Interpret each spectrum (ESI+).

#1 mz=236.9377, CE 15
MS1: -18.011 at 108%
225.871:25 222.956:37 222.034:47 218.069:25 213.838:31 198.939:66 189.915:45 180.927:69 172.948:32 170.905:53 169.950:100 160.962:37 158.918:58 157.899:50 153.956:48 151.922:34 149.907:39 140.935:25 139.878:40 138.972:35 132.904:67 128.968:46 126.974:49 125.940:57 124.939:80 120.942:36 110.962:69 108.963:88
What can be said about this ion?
Reads as inorganic or metal-containing ion. This scan alone may not settle the call. RT 0.5 min.

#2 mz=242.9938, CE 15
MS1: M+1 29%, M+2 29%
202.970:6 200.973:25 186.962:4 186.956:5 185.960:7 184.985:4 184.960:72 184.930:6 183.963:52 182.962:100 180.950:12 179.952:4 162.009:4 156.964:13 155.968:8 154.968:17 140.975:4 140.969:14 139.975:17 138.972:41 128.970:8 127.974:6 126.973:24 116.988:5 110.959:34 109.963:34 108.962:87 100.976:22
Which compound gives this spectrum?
Reads as inorganic or metal-containing ion. RT 0.6 min.

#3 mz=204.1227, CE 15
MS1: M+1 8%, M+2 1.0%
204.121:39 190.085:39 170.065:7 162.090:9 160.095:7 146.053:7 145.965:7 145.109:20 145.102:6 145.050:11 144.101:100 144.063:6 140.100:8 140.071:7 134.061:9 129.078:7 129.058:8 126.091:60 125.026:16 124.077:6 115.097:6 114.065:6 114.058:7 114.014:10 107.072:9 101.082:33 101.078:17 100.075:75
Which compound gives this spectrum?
Ion formula probably C9H18NO4+. RT 0.8 min.
Peak assignments: m/z 204.121 precursor; m/z 145.050 C6H9O4+; m/z 144.101 C7H14NO2+; m/z 140.071 C7H10NO2+; m/z 134.061 C8H8NO+; m/z 126.091 C7H12NO+; m/z 124.077 C7H10NO+; m/z 107.072 C4H11O3+; m/z 100.075 C5H10NO+

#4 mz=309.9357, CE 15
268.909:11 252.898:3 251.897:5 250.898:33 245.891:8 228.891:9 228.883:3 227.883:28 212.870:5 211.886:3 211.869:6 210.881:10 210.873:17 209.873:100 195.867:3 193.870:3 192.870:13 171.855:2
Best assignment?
Reads as inorganic or metal-containing ion. RT 0.3 min.

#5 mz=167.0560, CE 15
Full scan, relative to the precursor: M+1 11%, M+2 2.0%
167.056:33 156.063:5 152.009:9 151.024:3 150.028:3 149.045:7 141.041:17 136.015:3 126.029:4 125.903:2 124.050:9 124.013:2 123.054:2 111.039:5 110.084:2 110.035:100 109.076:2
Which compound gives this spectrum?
[M+H]+ of C6H6N4O2; best candidate, uncertain: 1-Methylxanthine, Cn1c(=O)[nH]c2nc[nH]c2c1=O. Likely class: Imidazopyrimidines. RT 0.9 min.
Ranked candidates for C6H6N4O2 [M+H]+: 63% 1-Methylxanthine, Cn1c(=O)[nH]c2nc[nH]c2c1=O; 5% 3-imino-5-methylpyrrolo[3,4-c]pyrazole-4,6-diol, Cn1c(O)c2c(c1O)C(=N)N=N2; 32% other
Peak assignments: m/z 167.056 precursor; m/z 149.045 C6H5N4O+; m/z 141.041 C4H5N4O2+; m/z 126.029 C4H4N3O2+; m/z 124.050 C5H6N3O+; m/z 110.035 C4H4N3O+

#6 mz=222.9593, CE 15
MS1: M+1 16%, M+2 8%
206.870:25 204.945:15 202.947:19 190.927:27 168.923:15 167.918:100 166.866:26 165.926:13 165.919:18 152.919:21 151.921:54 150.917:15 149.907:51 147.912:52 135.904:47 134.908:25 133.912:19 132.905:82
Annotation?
Reads as inorganic or metal-containing ion. This scan alone may not settle the call. RT 0.4 min.

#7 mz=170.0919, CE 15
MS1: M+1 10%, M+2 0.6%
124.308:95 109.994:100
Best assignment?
The ion is C7H12N3O2+. This scan alone may not settle the call. Much of the strong signal is not assigned to this ion. RT 0.7 min.

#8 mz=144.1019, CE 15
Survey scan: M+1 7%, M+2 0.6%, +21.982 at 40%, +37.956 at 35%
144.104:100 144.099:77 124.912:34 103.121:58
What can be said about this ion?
Ion formula probably C7H14NO2+. This scan alone may not settle the call. RT 0.4 min.

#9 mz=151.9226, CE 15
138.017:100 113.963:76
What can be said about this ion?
Reads as inorganic or metal-containing ion. This scan alone may not settle the call. RT 0.5 min.

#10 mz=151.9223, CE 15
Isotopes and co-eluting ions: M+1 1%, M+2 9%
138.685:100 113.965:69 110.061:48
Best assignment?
Reads as inorganic or metal-containing ion. This scan alone may not settle the call. RT 0.1 min.

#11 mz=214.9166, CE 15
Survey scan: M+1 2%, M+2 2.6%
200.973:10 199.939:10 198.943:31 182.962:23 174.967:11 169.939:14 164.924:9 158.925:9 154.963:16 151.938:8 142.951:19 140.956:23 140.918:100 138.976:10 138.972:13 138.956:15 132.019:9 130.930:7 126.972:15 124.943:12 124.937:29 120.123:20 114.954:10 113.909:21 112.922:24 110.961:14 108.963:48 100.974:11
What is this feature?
Reads as inorganic or metal-containing ion. RT 0.6 min.

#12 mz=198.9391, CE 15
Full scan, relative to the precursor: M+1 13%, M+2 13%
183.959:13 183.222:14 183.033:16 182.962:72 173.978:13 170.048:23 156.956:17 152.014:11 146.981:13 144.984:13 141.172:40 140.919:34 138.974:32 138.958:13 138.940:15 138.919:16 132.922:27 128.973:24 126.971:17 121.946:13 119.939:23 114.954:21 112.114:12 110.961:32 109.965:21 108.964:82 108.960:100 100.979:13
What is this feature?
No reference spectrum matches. No formula scored well. Precursor loses C2H4O2 to 138.919. RT 0.6 min.

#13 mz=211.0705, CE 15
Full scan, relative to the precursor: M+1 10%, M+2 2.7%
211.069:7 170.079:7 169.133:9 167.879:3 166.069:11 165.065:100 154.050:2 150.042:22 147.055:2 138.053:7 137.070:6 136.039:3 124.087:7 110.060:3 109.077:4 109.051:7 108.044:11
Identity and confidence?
[M+H]+ of C9H10N2O4; best candidate, uncertain: 2-[(1-methyl-6-oxopyridine-3-carbonyl)amino]acetic acid, Cn1cc(C(=O)NCC(=O)O)ccc1=O. Likely class: Carboxylic acids and derivatives. RT 0.9 min.
Ranked candidates for C9H10N2O4 [M+H]+: 62% 2-[(1-methyl-6-oxopyridine-3-carbonyl)amino]acetic acid, Cn1cc(C(=O)NCC(=O)O)ccc1=O; 38% other
Peak assignments: m/z 211.069 precursor; m/z 165.065 C8H9N2O2+; m/z 137.070 C7H9N2O+; m/z 108.044 C6H6NO+

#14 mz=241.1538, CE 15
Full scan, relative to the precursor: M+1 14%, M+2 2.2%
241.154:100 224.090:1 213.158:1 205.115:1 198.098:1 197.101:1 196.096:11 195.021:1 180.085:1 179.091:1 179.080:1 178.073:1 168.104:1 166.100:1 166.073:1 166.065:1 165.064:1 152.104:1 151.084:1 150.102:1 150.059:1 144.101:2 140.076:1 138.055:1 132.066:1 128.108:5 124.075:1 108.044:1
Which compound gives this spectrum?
The ion is C12H21N2O3+. This scan alone may not settle the call. RT 0.8 min.
Peak assignments: m/z 241.154 precursor; m/z 196.096 C10H14NO3+; m/z 179.080 C9H11N2O2+; m/z 144.101 C7H14NO2+; m/z 138.055 C7H8NO2+; m/z 132.066 C5H10NO3+; m/z 128.108 C7H14NO+; m/z 124.075 C7H10NO+; m/z 108.044 C6H6NO+

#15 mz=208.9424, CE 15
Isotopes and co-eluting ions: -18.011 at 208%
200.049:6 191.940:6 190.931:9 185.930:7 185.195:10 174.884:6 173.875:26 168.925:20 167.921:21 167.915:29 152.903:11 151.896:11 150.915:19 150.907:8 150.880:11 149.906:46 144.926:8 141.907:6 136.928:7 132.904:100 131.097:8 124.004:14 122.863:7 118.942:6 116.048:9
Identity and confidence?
Reads as inorganic or metal-containing ion. This scan alone may not settle the call. RT 0.1 min.

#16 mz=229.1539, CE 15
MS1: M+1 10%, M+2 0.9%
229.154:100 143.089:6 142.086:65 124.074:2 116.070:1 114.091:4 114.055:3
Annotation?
[M]+ of C11H21N2O3; best candidate, uncertain: Tmap, CC(C(=O)N1CCCC1C(=O)[O-])[N+](C)(C)C. RT 0.8 min.
Ranked candidates: 69% Tmap, CC(C(=O)N1CCCC1C(=O)[O-])[N+](C)(C)C as [M]+; 3% C[N+](C)(C)CCC(=O)N1CCCC1C(=O)O as [M]+ (in silico); 28% other
Peak assignments: m/z 229.154 precursor; m/z 142.086 C7H12NO2+; m/z 114.091 C6H12NO+; m/z 114.055 C5H8NO2+

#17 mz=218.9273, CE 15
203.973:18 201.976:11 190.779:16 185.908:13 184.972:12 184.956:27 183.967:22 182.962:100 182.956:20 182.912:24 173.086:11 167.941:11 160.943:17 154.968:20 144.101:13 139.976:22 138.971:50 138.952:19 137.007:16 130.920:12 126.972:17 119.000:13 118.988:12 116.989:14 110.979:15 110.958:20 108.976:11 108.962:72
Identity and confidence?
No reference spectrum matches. No formula scored well. Precursor loses SO3 to 138.971. RT 0.5 min.

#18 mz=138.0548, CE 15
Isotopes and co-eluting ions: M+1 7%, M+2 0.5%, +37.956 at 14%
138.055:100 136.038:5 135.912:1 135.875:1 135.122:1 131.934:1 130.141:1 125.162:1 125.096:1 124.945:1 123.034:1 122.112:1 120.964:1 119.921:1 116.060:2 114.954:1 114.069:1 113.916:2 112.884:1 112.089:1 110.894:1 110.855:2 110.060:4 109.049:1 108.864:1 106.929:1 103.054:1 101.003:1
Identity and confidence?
Ion formula probably C7H8NO2+. RT 0.7 min.

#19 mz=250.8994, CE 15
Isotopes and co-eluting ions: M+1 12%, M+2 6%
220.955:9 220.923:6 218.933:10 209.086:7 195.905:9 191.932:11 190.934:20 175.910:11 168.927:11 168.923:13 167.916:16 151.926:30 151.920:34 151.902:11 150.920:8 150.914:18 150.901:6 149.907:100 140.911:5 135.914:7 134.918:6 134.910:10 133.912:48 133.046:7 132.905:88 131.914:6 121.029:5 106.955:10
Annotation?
Reads as inorganic or metal-containing ion. RT 0.1 min.

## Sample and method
Acquired on: Waters SYNAPT G2-S
